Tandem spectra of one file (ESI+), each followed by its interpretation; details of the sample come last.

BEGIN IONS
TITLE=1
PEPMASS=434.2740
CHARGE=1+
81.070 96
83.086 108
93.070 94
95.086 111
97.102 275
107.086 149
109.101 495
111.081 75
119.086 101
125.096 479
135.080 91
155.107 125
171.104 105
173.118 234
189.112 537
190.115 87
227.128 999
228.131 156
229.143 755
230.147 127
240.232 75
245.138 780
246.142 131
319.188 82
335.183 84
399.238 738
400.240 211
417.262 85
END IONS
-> Likely formula C21H36O8 ([M+NH4]+, ion C21H40NO8+). (p = 0.99). RT = 256 s.
Peaks: 399.238 = C21H35O7+ loss of H2O + NH3; 245.138 = C12H21O5+ loss of C9H19NO3; 240.232 = C15H30NO+ loss of C6H10O7; 229.143 = C12H21O4+; 227.128 = C12H19O4+; 189.112 = C9H17O4+; 173.118 = C9H17O3+; 171.104 = C12H13N+•; 155.107 = C9H15O2+; 135.080 = C9H11O+; 119.086 = C9H11+; 111.081 = C7H11O+; 109.101 = C8H13+; 107.086 = C8H11+; 97.102 = C7H13+; 95.086 = C7H11+; 93.070 = C7H9+; 83.086 = C6H11+; 81.070 = C6H9+

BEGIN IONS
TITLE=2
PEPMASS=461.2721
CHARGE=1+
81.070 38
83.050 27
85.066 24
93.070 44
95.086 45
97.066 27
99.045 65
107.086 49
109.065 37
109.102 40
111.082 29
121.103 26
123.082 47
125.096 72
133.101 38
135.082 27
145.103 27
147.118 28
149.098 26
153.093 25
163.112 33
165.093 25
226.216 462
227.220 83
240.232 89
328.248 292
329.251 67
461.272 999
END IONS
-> Low-mass fragments fit 163.112 C11H15O+, 133.101 C10H13+, 109.102 C8H13+, 109.065 C7H9O+, 107.086 C8H11+, 99.045 C5H7O2+, 95.086 C7H11+, 93.070 C7H9+, 81.070 C6H9+. RT = 256 s

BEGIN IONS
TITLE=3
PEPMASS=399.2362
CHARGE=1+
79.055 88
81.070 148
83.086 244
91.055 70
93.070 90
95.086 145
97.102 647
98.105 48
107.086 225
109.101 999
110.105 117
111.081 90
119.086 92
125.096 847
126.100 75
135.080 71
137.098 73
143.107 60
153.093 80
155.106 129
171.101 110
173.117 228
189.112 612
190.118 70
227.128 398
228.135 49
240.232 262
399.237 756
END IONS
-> Likely formula C21H34O7 ([M+H]+, ion C21H35O7+). (p = 0.73). RT = 256 s.
Peaks: 399.237 = C21H35O7+ precursor; 227.128 = C12H19O4+ loss of C9H16O3; 189.112 = C9H17O4+; 173.117 = C9H17O3+; 171.101 = C9H15O3+; 155.106 = C9H15O2+; 143.107 = C8H15O2+; 135.080 = C9H11O+; 119.086 = C9H11+; 111.081 = C7H11O+; 109.101 = C8H13+; 107.086 = C8H11+; 97.102 = C7H13+; 95.086 = C7H11+; 93.070 = C7H9+; 91.055 = C7H7+; 83.086 = C6H11+; 81.070 = C6H9+; 79.055 = C6H7+

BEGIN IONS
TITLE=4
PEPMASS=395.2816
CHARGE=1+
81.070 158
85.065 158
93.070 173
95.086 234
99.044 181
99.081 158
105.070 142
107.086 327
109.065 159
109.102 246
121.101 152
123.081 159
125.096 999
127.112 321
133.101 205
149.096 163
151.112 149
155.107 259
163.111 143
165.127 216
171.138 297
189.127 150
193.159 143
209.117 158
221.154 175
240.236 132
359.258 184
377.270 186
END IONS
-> Low-mass fragments fit 171.138 C10H19O2+, 165.127 C11H17O+, 155.107 C9H15O2+, 151.112 C10H15O+, 149.096 C10H13O+, 133.101 C10H13+, 127.112 C8H15O+, 121.101 C9H13+, 109.102 C8H13+, 109.065 C7H9O+, 107.086 C8H11+, 105.070 C8H9+, 99.081 C6H11O+, 99.044 C5H7O2+, 95.086 C7H11+, 93.070 C7H9+, 85.065 C5H9O+, 81.070 C6H9+. Tentative formulas, best first: C20H43O5S+ (score 0.11, explains 87%); C22H40N2O2P+ (score 0.10, explains 87%). RT = 256 s

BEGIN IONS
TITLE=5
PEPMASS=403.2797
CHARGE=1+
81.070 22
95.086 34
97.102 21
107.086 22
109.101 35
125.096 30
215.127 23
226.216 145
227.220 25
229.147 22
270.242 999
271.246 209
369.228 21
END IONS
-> Best ion formula, uncertain: C20H39N2O6+. (p = 0.63). RT = 259 s.
Peaks: 270.242 = C16H32NO2+ loss of C4H7NO4; 226.216 = C14H28NO+ loss of C6H11NO5

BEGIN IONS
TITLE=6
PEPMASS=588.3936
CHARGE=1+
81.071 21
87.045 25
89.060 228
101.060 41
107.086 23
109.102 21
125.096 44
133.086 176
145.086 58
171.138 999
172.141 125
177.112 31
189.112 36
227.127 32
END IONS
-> Tentatively CCCCCCCC(=O)OCCOCCOCCOCCOCC(O)COCCOCCOCCOCCO or a related isomer (C27H54O12, [M+NH4]+). Likely class: Glycerolipids. (p = 0.51). RT = 260 s.
Peaks: 171.138 = C10H19O2+; 145.086 = C7H13O3+; 133.086 = C6H13O3+; 101.060 = C5H9O2+; 89.060 = C4H9O2+
Possible structures for C27H54O12 [M+NH4]+ (probability): CCCCCCCC(=O)OCCOCCOCCOCCOCC(O)COCCOCCOCCOCCO 0.30; CCCCCCCC(=O)OCCOCC(O)COCCOCCOCCOCCOCCOCCOCCO (in silico) 0.03; other 0.67

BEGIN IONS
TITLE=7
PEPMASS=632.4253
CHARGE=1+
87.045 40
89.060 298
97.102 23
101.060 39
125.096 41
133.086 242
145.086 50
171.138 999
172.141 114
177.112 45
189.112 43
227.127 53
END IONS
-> Low-mass fragments fit 171.138 C10H19O2+, 145.086 C7H13O3+, 133.086 C6H13O3+, 89.060 C4H9O2+. RT = 260 s

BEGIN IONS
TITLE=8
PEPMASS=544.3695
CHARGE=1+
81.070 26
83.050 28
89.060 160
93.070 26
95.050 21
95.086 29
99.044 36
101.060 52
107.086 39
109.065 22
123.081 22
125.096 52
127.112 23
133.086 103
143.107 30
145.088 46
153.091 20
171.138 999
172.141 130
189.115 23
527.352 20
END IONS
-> Best ion formula, uncertain: C25H54NO11+. (p = 0.60). RT = 260 s.
Peaks: 171.138 = C10H19O2+; 133.086 = C6H13O3+; 101.060 = C5H9O2+; 89.060 = C4H9O2+
Possible structures for C25H50O11 [M+NH4]+ (probability): CCCCCCCC(=O)OCCOCCOCCOCC(O)COCCOCCOCCOCCO (in silico) 0.07; CCCCCCCC(=O)OCCOCC(O)COCCOCCOCCOCCOCCOCCO (in silico) 0.03; other 0.90

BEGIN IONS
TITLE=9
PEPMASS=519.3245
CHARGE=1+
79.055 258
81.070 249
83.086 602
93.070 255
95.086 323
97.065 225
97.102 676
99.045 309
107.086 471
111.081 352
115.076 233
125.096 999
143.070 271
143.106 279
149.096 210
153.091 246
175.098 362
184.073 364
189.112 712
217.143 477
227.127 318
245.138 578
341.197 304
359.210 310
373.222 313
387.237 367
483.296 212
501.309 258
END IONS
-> Low-mass fragments fit 149.096 C10H13O+, 143.106 C8H15O2+, 115.076 C6H11O2+, 111.081 C7H11O+, 107.086 C8H11+, 99.045 C5H7O2+, 97.102 C7H13+, 97.065 C6H9O+, 95.086 C7H11+, 93.070 C7H9+, 83.086 C6H11+, 81.070 C6H9+, 79.055 C6H7+. RT = 260 s

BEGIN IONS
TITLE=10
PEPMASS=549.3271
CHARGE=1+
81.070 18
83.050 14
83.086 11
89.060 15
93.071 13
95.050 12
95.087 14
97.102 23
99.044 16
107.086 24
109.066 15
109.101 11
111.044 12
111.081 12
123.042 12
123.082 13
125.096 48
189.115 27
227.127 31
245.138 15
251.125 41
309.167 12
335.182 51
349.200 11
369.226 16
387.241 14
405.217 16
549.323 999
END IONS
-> Low-mass fragments fit 111.081 C7H11O+, 111.044 C6H7O2+, 109.101 C8H13+, 107.086 C8H11+, 99.044 C5H7O2+, 97.102 C7H13+, 95.050 C6H7O+, 93.071 C7H9+, 89.060 C4H9O2+, 83.086 C6H11+, 83.050 C5H7O+, 81.070 C6H9+. RT = 260 s

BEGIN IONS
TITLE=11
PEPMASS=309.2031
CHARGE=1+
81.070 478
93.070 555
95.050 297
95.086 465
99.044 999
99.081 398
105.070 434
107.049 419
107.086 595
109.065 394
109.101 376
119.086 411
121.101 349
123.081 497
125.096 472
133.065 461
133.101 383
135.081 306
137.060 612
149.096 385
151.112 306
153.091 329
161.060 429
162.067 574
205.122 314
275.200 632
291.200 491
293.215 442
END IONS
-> Low-mass fragments fit 109.101 C8H13+, 109.065 C7H9O+, 107.086 C8H11+, 107.049 C7H7O+, 105.070 C8H9+, 99.081 C6H11O+, 99.044 C5H7O2+, 95.086 C7H11+, 95.050 C6H7O+, 93.070 C7H9+, 81.070 C6H9+. RT = 261 s

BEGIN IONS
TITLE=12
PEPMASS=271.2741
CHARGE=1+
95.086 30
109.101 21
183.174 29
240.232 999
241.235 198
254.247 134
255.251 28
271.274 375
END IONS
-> Tentatively N-[3-(methylamino)propyl]dodecanamide, CCCCCCCCCCCC(=O)NCCCNC or a related isomer (C16H34N2O, [M+H]+). (p = 0.66). RT = 261 s.
Peaks: 271.274 = C16H35N2O+ precursor; 254.247 = C16H32NO+ loss of NH3; 240.232 = C15H30NO+ loss of CH5N
Possible structures for C16H34N2O [M+H]+ (probability): N-[3-(methylamino)propyl]dodecanamide, CCCCCCCCCCCC(=O)NCCCNC 0.66; other 0.34

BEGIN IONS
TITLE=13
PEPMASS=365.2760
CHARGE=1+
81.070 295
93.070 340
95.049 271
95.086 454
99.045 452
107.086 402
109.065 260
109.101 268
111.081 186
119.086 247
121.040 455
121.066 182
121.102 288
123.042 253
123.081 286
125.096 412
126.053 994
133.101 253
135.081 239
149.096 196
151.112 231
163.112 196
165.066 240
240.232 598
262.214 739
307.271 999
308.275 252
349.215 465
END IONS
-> Low-mass fragments fit 163.112 C11H15O+, 151.112 C10H15O+, 149.096 C10H13O+, 135.081 C9H11O+, 133.101 C10H13+, 121.102 C9H13+, 119.086 C9H11+, 111.081 C7H11O+, 109.101 C8H13+, 109.065 C7H9O+, 107.086 C8H11+, 99.045 C5H7O2+, 95.086 C7H11+, 95.049 C6H7O+, 93.070 C7H9+, 81.070 C6H9+. RT = 262 s

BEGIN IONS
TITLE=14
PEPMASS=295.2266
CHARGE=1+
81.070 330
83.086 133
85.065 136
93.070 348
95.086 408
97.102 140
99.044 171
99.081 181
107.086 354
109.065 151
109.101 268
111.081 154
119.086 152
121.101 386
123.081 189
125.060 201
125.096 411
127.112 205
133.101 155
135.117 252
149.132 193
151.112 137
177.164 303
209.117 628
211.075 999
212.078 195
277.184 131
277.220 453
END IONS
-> Likely formula C18H30O3 ([M+H]+, ion C18H31O3+). (p = 0.97). RT = 262 s.
Peaks: 209.117 = C12H17O3+ loss of C6H14; 177.164 = C13H21+ loss of C5H10O3; 151.112 = C10H15O+ loss of C8H16O2; 149.132 = C11H17+ loss of C7H14O3; 135.117 = C10H15+ loss of C8H16O3; 133.101 = C10H13+ loss of C8H18O3; 127.112 = C8H15O+ loss of C10H16O2; 125.060 = C7H9O2+ loss of C11H22O; 121.101 = C9H13+ loss of C9H18O3; 119.086 = C9H11+ loss of C9H20O3; 111.081 = C7H11O+ loss of C11H20O2; 109.101 = C8H13+ loss of C10H18O3; 109.065 = C7H9O+ loss of C11H22O2; 107.086 = C8H11+ loss of C10H20O3; 99.081 = C6H11O+ loss of C12H20O2; 99.044 = C5H7O2+ loss of C13H24O; 97.102 = C7H13+ loss of C11H18O3; 95.086 = C7H11+; 93.070 = C7H9+; 85.065 = C5H9O+; 83.086 = C6H11+; 81.070 = C6H9+

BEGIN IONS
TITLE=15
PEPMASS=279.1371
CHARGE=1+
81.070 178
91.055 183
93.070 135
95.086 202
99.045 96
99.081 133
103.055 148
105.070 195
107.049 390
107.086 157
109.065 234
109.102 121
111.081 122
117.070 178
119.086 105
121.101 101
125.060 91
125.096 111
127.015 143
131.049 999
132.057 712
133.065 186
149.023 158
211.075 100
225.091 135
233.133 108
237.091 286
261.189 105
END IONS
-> Neutral losses: C3H6 to 237.091, CH2O2 to 233.133. Tentative formulas, best first: C11H23N2O4S+ (score 0.73, explains 96%); C19H19O2+ (score 0.27, explains 92%). Top candidate: [M+H]+ of C11H22N2O4S. Under C11H23N2O4S+: assigned ions: 237.091 C8H17N2O4S+, 233.133 C10H21N2O2S+, 225.091 C7H17N2O4S+, 211.075 C6H15N2O4S+, 149.023 C8H5O3+, 133.065 C9H9O+, 131.049 C9H7O+, 125.060 C7H9O2+, 121.101 C9H13+, 119.086 C9H11+, 117.070 C9H9+, 111.081 C7H11O+, 109.102 C8H13+, 109.065 C7H9O+, 107.086 C8H11+, 107.049 C7H7O+, 105.070 C8H9+, 103.055 C8H7+, 99.081 C6H11O+, 99.045 C5H7O2+, 95.086 C7H11+, 93.070 C7H9+, 91.055 C7H7+, 81.070 C6H9+. RT = 262 s

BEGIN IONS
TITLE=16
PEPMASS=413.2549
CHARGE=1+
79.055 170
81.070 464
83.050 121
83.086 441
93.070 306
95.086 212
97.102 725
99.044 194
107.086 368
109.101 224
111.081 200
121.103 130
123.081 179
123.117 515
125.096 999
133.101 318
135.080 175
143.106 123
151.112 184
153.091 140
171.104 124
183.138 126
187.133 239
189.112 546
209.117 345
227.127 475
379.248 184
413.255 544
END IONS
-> Best ion formula, uncertain: C22H37O7+. (p = 0.64). RT = 263 s.
Peaks: 413.255 = C22H37O7+ precursor; 227.127 = C12H19O4+ loss of C10H18O3; 209.117 = C12H17O3+; 189.112 = C9H17O4+; 187.133 = C10H19O3+; 183.138 = C11H19O2+; 153.091 = C9H13O2+; 151.112 = C10H15O+; 143.106 = C8H15O2+; 135.080 = C9H11O+; 133.101 = C10H13+; 123.117 = C9H15+; 111.081 = C7H11O+; 109.101 = C8H13+; 107.086 = C8H11+; 99.044 = C5H7O2+; 97.102 = C7H13+; 95.086 = C7H11+; 93.070 = C7H9+; 83.086 = C6H11+; 83.050 = C5H7O+; 81.070 = C6H9+; 79.055 = C6H7+

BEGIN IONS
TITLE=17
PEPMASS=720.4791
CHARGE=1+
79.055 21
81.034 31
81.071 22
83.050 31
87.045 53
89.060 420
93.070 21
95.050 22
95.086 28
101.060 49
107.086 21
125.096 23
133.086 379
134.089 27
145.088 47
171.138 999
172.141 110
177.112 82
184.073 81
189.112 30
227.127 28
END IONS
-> Low-mass fragments fit 171.138 C10H19O2+, 133.086 C6H13O3+, 89.060 C4H9O2+, 87.045 C4H7O2+. Tentative formulas, best first: C37H71NO10P+ (score 0.26, explains 82%); C39H66N3O9+ (score 0.20, explains 85%). RT = 264 s

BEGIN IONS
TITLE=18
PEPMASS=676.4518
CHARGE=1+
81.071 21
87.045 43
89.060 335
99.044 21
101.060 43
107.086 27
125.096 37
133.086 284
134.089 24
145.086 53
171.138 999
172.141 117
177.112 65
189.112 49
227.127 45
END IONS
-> Low-mass fragments fit 171.138 C10H19O2+, 145.086 C7H13O3+, 133.086 C6H13O3+, 89.060 C4H9O2+. Tentative formulas, best first: C37H62N3O8+ (score 0.37, explains 83%). RT = 264 s

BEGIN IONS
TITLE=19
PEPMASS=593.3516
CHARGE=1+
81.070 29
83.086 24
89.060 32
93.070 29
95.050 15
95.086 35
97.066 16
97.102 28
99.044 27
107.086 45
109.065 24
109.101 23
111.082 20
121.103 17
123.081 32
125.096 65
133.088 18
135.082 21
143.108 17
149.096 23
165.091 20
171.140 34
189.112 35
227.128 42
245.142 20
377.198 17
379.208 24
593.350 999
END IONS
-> Tentatively CCCCCCCC(=O)OCCOCCOCCOCCOCC(O)COCCOCCOCCOCCO or a related isomer (C27H54O12, [M+Na]+). Likely class: Glycerolipids. Another ion of the same compound would help confirm this. (p = 0.51). RT = 264 s.
Peaks: 593.350 = C27H54NaO12+ precursor; 227.128 = C12H19O4+; 189.112 = C9H17O4+; 165.091 = C10H13O2+; 149.096 = C10H13O+; 109.101 = C8H13+; 109.065 = C7H9O+; 107.086 = C8H11+; 99.044 = C5H7O2+; 97.102 = C7H13+; 95.086 = C7H11+; 93.070 = C7H9+; 89.060 = C4H9O2+; 83.086 = C6H11+; 81.070 = C6H9+

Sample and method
Listed for the study as a whole: Homo sapiens, environmental samples
Acquired on: Orbitrap (Q-Exactive)
Preparation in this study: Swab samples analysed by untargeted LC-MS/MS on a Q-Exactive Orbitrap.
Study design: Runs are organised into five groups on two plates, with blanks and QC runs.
Material: swab
